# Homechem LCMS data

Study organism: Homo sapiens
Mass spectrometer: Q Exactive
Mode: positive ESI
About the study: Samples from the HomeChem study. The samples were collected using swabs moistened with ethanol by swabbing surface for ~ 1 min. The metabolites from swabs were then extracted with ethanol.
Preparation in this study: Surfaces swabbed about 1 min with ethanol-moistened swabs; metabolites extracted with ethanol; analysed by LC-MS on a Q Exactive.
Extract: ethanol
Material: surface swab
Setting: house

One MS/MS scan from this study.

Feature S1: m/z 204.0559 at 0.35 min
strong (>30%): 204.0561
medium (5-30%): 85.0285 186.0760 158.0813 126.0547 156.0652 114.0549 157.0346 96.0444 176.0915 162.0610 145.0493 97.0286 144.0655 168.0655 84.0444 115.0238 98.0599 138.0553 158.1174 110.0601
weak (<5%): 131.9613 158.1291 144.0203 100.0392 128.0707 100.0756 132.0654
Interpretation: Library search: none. Formula: undetermined. Fragments with one fitting formula: 158.0813 C7H12NO3+, 156.0652 C7H10NO3+, 144.0655 C6H10NO3+, 132.0654 C5H10NO3+, 128.0707 C6H10NO2+, 126.0547 C6H8NO2+.
